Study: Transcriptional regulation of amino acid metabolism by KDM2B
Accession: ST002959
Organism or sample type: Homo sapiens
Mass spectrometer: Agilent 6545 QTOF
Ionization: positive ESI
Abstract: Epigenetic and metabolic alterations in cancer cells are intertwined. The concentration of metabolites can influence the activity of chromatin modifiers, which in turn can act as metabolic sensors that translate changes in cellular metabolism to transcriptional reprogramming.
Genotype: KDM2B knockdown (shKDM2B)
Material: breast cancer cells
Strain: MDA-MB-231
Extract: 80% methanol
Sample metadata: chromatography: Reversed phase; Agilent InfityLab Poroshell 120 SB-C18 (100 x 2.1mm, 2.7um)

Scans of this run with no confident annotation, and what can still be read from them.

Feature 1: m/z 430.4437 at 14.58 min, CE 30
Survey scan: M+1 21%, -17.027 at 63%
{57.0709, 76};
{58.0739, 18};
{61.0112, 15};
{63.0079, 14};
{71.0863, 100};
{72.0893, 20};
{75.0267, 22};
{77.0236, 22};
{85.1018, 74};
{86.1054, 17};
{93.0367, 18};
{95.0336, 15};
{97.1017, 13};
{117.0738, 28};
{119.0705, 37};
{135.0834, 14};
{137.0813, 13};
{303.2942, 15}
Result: Small ions: 137.0813 C5H13O4+, 119.0705 C5H11O3+, 97.1017 C7H13+, 85.1018 C6H13+, 77.0236 C2H5O3+, 71.0863 C5H11+. No confident formula. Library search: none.

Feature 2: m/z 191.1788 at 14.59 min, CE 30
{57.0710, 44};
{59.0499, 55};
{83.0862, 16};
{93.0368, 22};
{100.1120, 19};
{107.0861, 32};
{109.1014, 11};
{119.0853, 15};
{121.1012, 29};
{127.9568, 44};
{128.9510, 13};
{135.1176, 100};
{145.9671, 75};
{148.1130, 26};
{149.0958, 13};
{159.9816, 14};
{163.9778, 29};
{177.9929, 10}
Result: Ion formula probably C14H23+.

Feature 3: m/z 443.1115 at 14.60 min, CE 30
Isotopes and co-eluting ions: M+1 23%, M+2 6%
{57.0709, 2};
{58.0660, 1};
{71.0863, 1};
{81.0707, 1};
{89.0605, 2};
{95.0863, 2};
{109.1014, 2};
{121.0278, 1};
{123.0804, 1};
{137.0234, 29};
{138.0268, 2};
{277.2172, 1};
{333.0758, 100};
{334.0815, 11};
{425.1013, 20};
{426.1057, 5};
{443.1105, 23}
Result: Tentative formulas, best first: C18H23N2O9S+, score 0.23. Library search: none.

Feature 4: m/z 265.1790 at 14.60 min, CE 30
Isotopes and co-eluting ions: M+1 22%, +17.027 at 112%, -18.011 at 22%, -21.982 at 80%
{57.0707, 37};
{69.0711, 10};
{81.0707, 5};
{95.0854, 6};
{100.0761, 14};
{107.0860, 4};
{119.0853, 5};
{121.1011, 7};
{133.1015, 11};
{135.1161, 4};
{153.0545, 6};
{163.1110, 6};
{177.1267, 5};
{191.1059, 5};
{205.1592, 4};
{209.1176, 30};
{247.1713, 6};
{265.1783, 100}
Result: Neutral losses: C4H8 to 209.1176, C2H4O2 to 205.1592. Small ions: 133.1015 C10H13+, 121.1011 C9H13+, 107.0860 C8H11+, 100.0761 C5H10NO+, 95.0854 C7H11+, 81.0707 C6H9+, 57.0707 C4H9+. No confident formula. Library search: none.

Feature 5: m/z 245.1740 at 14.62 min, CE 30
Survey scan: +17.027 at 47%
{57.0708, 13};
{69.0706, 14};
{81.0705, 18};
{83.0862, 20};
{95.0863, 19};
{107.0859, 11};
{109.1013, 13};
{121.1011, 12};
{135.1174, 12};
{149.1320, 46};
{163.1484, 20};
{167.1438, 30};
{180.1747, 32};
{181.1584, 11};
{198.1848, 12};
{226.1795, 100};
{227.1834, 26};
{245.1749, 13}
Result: C13H25O4+; most likely C13H24O4 as [M+H]+. No structure assigned.

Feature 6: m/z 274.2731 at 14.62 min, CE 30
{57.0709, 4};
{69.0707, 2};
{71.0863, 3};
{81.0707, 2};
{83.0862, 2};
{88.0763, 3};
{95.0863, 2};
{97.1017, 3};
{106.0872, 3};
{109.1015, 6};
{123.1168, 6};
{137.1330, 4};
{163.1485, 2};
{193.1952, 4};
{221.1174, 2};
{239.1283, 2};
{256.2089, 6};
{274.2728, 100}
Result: Small ions: 106.0872 C4H12NO2+, 88.0763 C4H10NO+, 71.0863 C5H11+, 69.0707 C5H9+. No confident formula. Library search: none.

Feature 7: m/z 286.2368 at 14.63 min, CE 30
{57.0709, 32} "C4H9+";
{69.0707, 21} "C5H9+";
{81.0707, 30} "C6H9+";
{83.0862, 24} "C6H11+";
{85.0653, 25} "C5H9O+";
{95.0863, 36} "C7H11+";
{97.1017, 17} "C7H13+";
{109.1014, 32} "C8H13+";
{113.0968, 18} "C7H13O+";
{121.1011, 21} "C9H13+";
{133.1012, 16} "C10H13+";
{147.1161, 18};
{149.1338, 20} "C11H17+";
{177.0686, 24};
{215.1804, 23} "C16H23+";
{233.1913, 26} "C16H25O+";
{251.1995, 100};
{269.2129, 19} "C16H29O3+"
Result: C16H32NO3+; most likely C16H28O3 as [M+NH4]+. No structure assigned. (p = 0.83)

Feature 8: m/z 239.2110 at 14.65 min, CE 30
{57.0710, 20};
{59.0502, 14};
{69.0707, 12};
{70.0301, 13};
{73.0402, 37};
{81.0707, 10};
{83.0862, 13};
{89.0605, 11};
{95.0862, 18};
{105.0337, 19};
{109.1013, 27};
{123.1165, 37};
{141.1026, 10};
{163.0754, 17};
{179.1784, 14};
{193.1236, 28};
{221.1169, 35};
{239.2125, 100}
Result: Small ions: 141.1026 C7H13N2O+, 109.1013 C8H13+, 95.0862 C7H11+, 83.0862 C6H11+, 81.0707 C6H9+, 73.0402 C2H5N2O+, 69.0707 C5H9+. No confident formula. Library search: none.

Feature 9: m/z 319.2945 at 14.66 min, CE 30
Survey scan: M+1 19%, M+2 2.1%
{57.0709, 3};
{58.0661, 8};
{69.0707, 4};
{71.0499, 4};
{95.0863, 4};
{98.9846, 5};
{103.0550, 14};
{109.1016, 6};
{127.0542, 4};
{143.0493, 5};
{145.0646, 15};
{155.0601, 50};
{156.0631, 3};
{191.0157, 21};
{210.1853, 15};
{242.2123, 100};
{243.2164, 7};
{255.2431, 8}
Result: Small ions: 109.1016 C8H13+, 103.0550 C8H7+. No confident formula. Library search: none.

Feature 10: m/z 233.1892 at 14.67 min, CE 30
{57.0707, 3} "C4H9+";
{69.0707, 2} "C5H9+";
{83.0862, 1} "C6H11+";
{85.0653, 1} "C5H9O+";
{95.0863, 1} "C7H11+";
{121.1011, 1} "C9H13+";
{131.0853, 1} "C10H11+";
{135.0804, 1} "C9H11O+";
{145.0646, 1};
{149.0958, 1} "C10H13O+";
{151.1120, 1} "C10H15O+";
{159.0818, 2};
{163.0754, 1};
{174.1269, 2};
{187.1493, 1} "C14H19+";
{215.1415, 2};
{217.1578, 1};
{233.1912, 100} "precursor"
Result: Ion formula probably C16H25O+. (p = 0.75)

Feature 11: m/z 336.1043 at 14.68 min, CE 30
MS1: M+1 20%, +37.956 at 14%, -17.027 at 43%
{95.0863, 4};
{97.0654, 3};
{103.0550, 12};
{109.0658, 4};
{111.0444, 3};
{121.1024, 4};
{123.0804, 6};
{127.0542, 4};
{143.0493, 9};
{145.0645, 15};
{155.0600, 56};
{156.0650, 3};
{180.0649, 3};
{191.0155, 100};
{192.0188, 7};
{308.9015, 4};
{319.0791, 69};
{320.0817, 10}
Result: C20H18NO2S+; most likely C20H14O2S as [M+NH4]+. No structure assigned.

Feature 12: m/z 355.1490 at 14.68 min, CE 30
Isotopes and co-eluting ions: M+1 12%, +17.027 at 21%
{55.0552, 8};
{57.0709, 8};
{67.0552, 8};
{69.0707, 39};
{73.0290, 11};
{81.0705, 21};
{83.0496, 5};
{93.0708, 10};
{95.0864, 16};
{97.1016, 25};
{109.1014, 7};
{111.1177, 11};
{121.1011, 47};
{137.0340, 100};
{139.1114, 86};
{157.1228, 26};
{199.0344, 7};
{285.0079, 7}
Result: Small ions: 157.1228 C9H17O2+, 121.1011 C9H13+, 111.1177 C8H15+, 109.1014 C8H13+, 97.1016 C7H13+, 95.0864 C7H11+, 93.0708 C7H9+, 83.0496 C5H7O+, 81.0705 C6H9+, 73.0290 C3H5O2+, 69.0707 C5H9+. No confident formula. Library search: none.

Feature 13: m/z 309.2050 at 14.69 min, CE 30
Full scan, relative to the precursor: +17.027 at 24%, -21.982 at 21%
{57.0708, 13} "C4H9+";
{83.0862, 7} "C6H11+";
{85.0288, 100} "C4H5O2+";
{87.0451, 8} "C4H7O2+";
{115.0389, 100} "C5H7O3+";
{119.0853, 5} "C9H11+";
{121.1011, 4} "C9H13+";
{123.0817, 4} "C8H11O+";
{137.0965, 5} "C9H13O+";
{161.0967, 6} "C11H13O+";
{165.0546, 6} "C9H9O3+";
{175.1113, 25};
{179.1085, 6};
{193.1235, 17} "C12H17O2+";
{203.1063, 14};
{221.1168, 93};
{222.1218, 6};
{253.1439, 16} "C14H21O4+"
Result: C18H29O4+; most likely C18H28O4 as [M+H]+. No structure assigned. (p = 0.82)

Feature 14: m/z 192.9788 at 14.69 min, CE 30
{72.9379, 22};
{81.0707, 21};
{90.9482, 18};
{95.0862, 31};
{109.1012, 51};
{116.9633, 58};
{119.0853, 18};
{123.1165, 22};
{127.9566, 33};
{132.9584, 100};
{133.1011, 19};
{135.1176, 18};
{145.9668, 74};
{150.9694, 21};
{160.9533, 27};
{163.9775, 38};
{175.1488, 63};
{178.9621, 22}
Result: Likely inorganic or metal-containing ion. (p = 0.80)

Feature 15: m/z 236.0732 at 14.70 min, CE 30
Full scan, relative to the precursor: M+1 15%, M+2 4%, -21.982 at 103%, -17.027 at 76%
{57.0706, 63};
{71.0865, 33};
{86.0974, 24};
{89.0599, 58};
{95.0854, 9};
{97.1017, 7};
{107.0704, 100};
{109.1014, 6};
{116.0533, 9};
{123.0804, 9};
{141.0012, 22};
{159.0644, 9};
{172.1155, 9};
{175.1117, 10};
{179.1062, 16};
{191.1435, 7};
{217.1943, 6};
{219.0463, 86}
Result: Ion formula probably C12H14NO2S+.
